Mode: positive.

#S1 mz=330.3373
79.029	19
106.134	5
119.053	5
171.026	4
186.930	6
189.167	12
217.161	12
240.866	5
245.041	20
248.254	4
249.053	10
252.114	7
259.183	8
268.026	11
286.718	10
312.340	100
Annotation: Ion formula probably C20H44NO2+. Much of the strong signal is not assigned to this ion. Retention time: 27.1 min.

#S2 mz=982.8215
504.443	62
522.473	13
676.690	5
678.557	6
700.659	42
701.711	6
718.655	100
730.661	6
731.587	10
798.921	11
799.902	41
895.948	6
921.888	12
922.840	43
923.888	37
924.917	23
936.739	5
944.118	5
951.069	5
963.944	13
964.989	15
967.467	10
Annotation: Ion formula C58H113NO8P+; adduct and structure open. Another ion of the same compound would help confirm this. Retention time: 27.1 min.

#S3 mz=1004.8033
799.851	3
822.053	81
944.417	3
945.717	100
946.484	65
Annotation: Ion formula C58H112NNaO8P+; adduct and structure open. A better scan would help confirm this. Much of the strong signal is not assigned to this ion. Retention time: 27.1 min.

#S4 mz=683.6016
115.021	36 = C5H7OS+
133.032	1
143.016	100 = C6H7O2S+
161.027	8 = C6H9O3S+
179.038	1
683.599	5 = C42H83O4S+ (precursor)
Annotation: Ion formula probably C42H83O4S+. Retention time: 27.2 min.

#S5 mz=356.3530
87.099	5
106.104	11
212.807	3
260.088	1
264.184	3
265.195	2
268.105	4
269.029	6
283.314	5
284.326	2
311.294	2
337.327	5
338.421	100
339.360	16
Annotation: Ion formula C22H46NO2+; adduct and structure open. Much of the strong signal is not assigned to this ion. Retention time: 27.2 min.

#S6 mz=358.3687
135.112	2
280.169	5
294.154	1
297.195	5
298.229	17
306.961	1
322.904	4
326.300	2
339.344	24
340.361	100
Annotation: Ion formula probably C22H48NO2+. Retention time: 27.2 min.

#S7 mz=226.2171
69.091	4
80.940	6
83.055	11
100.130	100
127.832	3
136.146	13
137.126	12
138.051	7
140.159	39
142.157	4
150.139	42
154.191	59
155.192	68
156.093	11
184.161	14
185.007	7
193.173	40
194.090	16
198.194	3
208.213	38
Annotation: Ion formula probably C14H28NO+. A better scan would help confirm this. Much of the strong signal is not assigned to this ion. Retention time: 27.2 min.

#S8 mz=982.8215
445.094	2
476.420	6
494.450	5
504.442	7 = C32H58NO3+
522.320	7
614.520	2
700.728	11
718.639	27 = C46H87O3P+•
725.595	2
728.662	5
732.912	2
746.618	20
798.902	4
799.818	3
908.985	2
922.127	2
922.816	7
923.873	23
925.020	3
953.846	3
964.988	5
982.811	100 = C58H113NO8P+ (precursor)
Annotation: A weak lead: PC 50:2, C58H112NO8P, [M+H]+. Another ion of the same compound would help confirm this. Retention time: 27.2 min.

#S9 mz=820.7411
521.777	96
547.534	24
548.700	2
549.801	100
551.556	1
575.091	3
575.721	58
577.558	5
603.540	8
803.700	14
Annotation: Ion formula probably C51H98NO6+. A better scan would help confirm this. Much of the strong signal is not assigned to this ion. Retention time: 27.3 min.

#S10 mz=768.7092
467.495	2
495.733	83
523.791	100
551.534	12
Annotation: Ion formula probably C47H94NO6+. A better scan would help confirm this. Much of the strong signal is not assigned to this ion. Retention time: 27.3 min.

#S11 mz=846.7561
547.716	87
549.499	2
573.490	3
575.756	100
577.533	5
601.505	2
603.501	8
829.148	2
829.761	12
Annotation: Ion formula probably C53H100NO6+. A better scan would help confirm this. Retention time: 27.3 min.

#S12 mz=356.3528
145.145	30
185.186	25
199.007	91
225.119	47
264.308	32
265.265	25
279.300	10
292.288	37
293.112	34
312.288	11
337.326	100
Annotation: Ion formula probably C22H46NO2+. Retention time: 27.3 min.

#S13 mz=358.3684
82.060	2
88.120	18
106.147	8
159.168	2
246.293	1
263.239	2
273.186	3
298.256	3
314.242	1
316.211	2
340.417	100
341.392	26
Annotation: Ion formula probably C22H48NO2+. Much of the strong signal is not assigned to this ion. Retention time: 27.4 min.

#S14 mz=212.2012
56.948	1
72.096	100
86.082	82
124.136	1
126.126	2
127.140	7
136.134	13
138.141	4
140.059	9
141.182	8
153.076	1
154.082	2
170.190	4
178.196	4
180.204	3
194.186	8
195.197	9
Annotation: Ion formula probably C13H26NO+. Much of the strong signal is not assigned to this ion. Retention time: 27.4 min.

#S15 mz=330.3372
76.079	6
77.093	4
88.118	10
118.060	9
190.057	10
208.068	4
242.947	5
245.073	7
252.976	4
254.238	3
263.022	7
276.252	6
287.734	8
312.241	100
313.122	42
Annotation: Ion formula probably C20H44NO2+. Much of the strong signal is not assigned to this ion. Retention time: 27.4 min.

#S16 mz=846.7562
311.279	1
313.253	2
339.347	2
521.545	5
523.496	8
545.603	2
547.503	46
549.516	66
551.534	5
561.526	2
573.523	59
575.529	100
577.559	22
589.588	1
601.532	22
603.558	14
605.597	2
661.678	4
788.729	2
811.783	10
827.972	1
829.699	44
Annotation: Ion formula probably C53H100NO6+. Retention time: 27.5 min.

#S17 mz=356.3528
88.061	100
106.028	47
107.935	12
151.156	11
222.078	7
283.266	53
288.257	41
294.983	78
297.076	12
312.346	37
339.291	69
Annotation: Ion formula probably C22H46NO2+. Much of the strong signal is not assigned to this ion. Retention time: 27.5 min.

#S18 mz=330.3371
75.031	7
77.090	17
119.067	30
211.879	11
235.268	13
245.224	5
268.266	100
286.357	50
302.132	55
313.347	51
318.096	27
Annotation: Ion formula probably C20H44NO2+. Much of the strong signal is not assigned to this ion. Retention time: 27.5 min.

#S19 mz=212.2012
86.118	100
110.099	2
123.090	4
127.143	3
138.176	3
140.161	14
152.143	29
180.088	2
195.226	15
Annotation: Ion formula probably C13H26NO+. Much of the strong signal is not assigned to this ion. Retention time: 27.5 min.

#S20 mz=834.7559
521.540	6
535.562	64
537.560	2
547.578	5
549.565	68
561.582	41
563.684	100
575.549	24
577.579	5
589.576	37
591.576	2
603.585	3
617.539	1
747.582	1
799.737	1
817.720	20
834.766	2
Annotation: Ion formula probably C52H100NO6+. Retention time: 27.6 min.

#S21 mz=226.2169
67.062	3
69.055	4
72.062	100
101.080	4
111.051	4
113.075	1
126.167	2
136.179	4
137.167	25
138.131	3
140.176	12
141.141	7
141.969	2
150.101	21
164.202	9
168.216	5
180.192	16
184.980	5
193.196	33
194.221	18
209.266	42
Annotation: Ion formula probably C14H28NO+. A better scan would help confirm this. Much of the strong signal is not assigned to this ion. Retention time: 27.6 min.

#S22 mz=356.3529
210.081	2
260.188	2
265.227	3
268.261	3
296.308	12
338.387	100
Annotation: Ion formula C22H46NO2+; adduct and structure open. Much of the strong signal is not assigned to this ion. Retention time: 27.7 min.

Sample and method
Sample origin: Homo sapiens
Acquired on: LTQ Orbitrap Velos
Study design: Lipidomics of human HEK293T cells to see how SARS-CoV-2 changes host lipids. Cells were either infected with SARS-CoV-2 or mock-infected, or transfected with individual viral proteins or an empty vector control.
Run details: strain: HEK293T; material: cells; treatment: viral protein orf9b plasmid; time: 48 h
Dataset: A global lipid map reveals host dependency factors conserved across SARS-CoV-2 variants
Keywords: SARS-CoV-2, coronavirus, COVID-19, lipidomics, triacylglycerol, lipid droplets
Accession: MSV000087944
